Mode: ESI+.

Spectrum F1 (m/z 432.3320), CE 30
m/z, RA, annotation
59.0604, 45, 
88.1118, 100, C5H14N+
102.1280, 27, C6H16N+
313.3464, 22, C21H45O+
Call: Best ion formula, uncertain: C23H46NO6+. The spectrum may be mixed. Eluted at 1082 s.

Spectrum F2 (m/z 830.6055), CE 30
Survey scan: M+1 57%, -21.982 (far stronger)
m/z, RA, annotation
184.0730, 35, C5H15NO4P+
216.8298, 4, 
661.6159, 10, C46H79NO+•
830.6045, 100, precursor
Call: Best ion formula, uncertain: C49H85NO7P+. Eluted at 1084 s.

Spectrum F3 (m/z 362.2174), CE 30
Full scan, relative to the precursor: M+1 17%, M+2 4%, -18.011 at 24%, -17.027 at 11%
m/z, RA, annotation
57.0334, 18, C3H5O+
59.0492, 14, C3H7O+
59.0603, 44, 
60.0807, 27, 
69.0699, 17, C5H9+
71.0489, 20, C4H7O+
74.0963, 72, 
85.0648, 17, C5H9O+
88.1118, 100, 
95.0850, 20, C7H11+
97.0646, 77, C6H9O+
99.0438, 93, C5H7O2+
101.0595, 47, C5H9O2+
102.1273, 25, 
109.0648, 17, C7H9O+
111.0802, 32, C7H11O+
113.0594, 49, C6H9O2+
115.0750, 36, C6H11O2+
123.0799, 28, C8H11O+
131.0708, 21, C6H11O3+
157.0861, 15, C8H13O3+
169.0859, 16, C9H13O3+
Call: Best ion formula, uncertain: C17H32NO7+. Eluted at 1082 s.

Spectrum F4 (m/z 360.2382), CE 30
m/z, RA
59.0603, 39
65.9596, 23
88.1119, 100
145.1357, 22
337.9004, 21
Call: Best ion formula, uncertain: C18H34NO6+. This scan alone may not settle the call. Some main peaks are unassigned, so the spectrum may be mixed. The spectrum may be mixed. Eluted at 1083 s.

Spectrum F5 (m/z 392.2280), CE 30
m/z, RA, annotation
57.0698, 9, C4H9+
58.0733, 2, 
71.0856, 13, C5H11+
72.0886, 3, 
88.1120, 12, C5H14N+
99.0439, 3, 
113.0590, 3, 
123.8563, 2, 
149.0232, 100, C8H5O3+
150.0266, 39, 
167.0342, 10, C8H7O4+
168.0373, 7, 
207.2179, 2, 
218.1986, 2, 
244.7549, 2, 
262.9825, 2, 
Call: Best ion formula, uncertain: C18H34NO8+. This ion alone may not settle the call. The spectrum may be mixed. Eluted at 1083 s.

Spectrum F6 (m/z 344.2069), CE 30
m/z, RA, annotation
74.0962, 27, C4H12N+
78.9488, 30, 
88.0548, 24, 
88.1120, 100, C5H14N+
Call: Best ion formula, uncertain: C17H30NO6+. This ion alone may not settle the call. The spectrum may be mixed. Eluted at 1083 s.

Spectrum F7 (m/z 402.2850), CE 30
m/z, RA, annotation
59.0604, 44, 
59.4389, 20, 
63.1288, 21, 
65.7144, 21, 
88.1123, 100, C5H14N+
102.1277, 59, C6H16N+
102.6962, 18, 
Call: Best ion formula, uncertain: C21H40NO6+. This scan alone may not settle the call. The spectrum may be mixed. Eluted at 1084 s.

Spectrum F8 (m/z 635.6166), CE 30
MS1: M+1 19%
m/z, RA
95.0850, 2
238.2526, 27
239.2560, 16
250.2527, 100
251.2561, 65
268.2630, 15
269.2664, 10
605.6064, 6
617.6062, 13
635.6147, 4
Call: Tentatively the lipid Cer 41:2;O2 (C41H79NO3, [M+H]+). What was isolated is the M+1 isotope of that ion. Eluted at 1084 s.

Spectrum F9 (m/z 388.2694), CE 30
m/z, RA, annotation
59.0602, 19, 
66.0216, 11, 
74.0966, 13, C4H12N+
88.1118, 100, C5H14N+
215.1091, 10, 
Call: Best ion formula, uncertain: C20H38NO6+. This scan alone may not settle the call. The spectrum may be mixed. Eluted at 1083 s.

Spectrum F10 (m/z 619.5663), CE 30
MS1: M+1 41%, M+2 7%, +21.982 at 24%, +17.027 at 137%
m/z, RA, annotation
69.0696, 20, C5H9+
71.0856, 25, C5H11+
81.0697, 19, C6H9+
83.0854, 43, C6H11+
95.0853, 37, C7H11+
97.1014, 28, C7H13+
100.0573, 15, 
109.1009, 19, C8H13+
121.1021, 23, 
136.9241, 18, 
141.1259, 16, 
220.1889, 17, 
337.2737, 100, C21H37O3+
515.4783, 18, 
601.5511, 22, 
619.5652, 27, precursor
Call: Best ion formula, uncertain: C40H75O4+. This scan alone may not settle the call. Eluted at 1083 s.

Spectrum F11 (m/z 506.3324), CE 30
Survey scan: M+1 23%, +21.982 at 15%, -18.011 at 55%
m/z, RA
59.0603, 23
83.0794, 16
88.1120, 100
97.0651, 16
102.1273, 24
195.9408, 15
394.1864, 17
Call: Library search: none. Formula: undetermined. Small ions: 102.1273 C6H16N+, 97.0651 C6H9O+, 88.1120 C5H14N+, 59.0603 C2H7N2+. Eluted at 1082 s.

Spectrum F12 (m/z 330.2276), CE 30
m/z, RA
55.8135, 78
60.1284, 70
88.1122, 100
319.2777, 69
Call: Best ion formula, uncertain: C17H32NO5+. This scan alone may not settle the call. Some main peaks are unassigned, so the spectrum may be mixed. The spectrum may be mixed. Eluted at 1082 s.

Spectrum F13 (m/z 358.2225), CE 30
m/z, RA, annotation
59.0600, 28, 
88.1120, 100, C5H14N+
102.1274, 27, C6H16N+
176.2130, 23, 
204.8565, 25, 
Call: Best ion formula, uncertain: C18H32NO6+. This scan alone may not settle the call. The spectrum may be mixed. Eluted at 1082 s.

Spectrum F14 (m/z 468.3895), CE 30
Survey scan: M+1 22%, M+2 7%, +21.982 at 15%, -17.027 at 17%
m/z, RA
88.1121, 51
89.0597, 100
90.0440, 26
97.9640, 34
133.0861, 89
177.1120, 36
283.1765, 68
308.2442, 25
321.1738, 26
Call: Best ion formula, uncertain: C24H54NO7+. Likely class: Organooxygen compounds. Eluted at 1083 s.

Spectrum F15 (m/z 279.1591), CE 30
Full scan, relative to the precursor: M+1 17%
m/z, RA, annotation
57.6920, 7, 
61.1243, 7, 
61.8930, 7, 
63.1279, 8, 
149.0232, 100, C8H5O3+
211.7006, 6, 
Call: Composition C16H23O4+; not identified further. Likely class: Benzene and substituted derivatives. This scan alone may not settle the call. Eluted at 1083 s.
Chance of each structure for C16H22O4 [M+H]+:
- 0.23 Dibutyl phthalate, CCCCOC(=O)c1ccccc1C(=O)OCCCC
- 0.14 Diisobutyl phthalate, CC(C)COC(=O)c1ccccc1C(=O)OCC(C)C
- 0.03 Octyl hydrogen phthalate, CCCCCCCCOC(=O)c1ccccc1C(=O)O
- 0.60 none of these

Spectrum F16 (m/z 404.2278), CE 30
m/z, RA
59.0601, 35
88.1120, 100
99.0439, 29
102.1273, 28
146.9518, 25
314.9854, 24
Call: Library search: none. Formula: undetermined. Small ions: 102.1273 C6H16N+, 99.0439 C5H7O2+, 88.1120 C5H14N+, 59.0601 C2H7N2+. The spectrum may be mixed. Eluted at 1082 s.

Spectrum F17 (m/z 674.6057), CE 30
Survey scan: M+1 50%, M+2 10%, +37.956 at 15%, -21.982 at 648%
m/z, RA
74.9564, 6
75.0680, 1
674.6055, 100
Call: Composition C41H81NNaO4+; not identified further. This ion alone may not settle the call. Eluted at 1084 s.

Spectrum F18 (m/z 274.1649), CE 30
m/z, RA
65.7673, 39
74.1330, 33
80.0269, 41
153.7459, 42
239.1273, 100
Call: Composition C13H24NO5+; not identified further. This scan alone may not settle the call. The spectrum may be mixed. Eluted at 1082 s.

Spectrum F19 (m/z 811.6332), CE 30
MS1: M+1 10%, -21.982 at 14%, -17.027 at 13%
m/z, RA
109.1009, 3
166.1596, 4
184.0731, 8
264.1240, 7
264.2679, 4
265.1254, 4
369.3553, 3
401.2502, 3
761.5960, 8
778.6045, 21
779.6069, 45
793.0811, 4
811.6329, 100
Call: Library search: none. Formula: undetermined. Mass differences fit CH4O to 779.6069. Small ions: 109.1009 C8H13+. Eluted at 1083 s.

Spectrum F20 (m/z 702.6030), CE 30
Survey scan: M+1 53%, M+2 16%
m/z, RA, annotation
81.0699, 15, C6H9+
89.0597, 43, 
95.0853, 10, C7H11+
133.0865, 44, 
133.0992, 9, 
177.1125, 13, 
187.1480, 10, C14H19+
201.1643, 23, C15H21+
225.1635, 11, C17H21+
359.2599, 16, C26H33N+•
383.3519, 100, C24H47O3+
586.3719, 10, 
Call: Best ion formula, uncertain: C44H80NO5+. Eluted at 1083 s.

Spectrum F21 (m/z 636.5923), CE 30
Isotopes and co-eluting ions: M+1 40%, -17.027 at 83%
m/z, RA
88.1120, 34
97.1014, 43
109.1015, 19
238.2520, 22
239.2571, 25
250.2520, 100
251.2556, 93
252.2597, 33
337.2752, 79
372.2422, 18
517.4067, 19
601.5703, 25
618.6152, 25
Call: Ion C40H78NO4+, likely [M+H]+ of C40H77NO4; structure open. Eluted at 1082 s.

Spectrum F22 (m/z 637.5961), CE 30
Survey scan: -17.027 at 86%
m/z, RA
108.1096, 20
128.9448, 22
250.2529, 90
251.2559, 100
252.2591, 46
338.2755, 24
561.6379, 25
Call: Composition C40H78NO4+; not identified further. What was isolated is the M+1 isotope of that ion. Eluted at 1083 s.

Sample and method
Sample origin: Caenorhabditis elegans
Mass spectrometer: Thermo Orbitrap ID-X Tribrid
Sample metadata: time: day 1 adult; method: positive mode lipidomics, C18; genotype: wild type; material: whole worms (day 1 adults); medium: NGM plates with OP50, 51 mM NaCl; sample source: C.Elegans tissue
Dataset: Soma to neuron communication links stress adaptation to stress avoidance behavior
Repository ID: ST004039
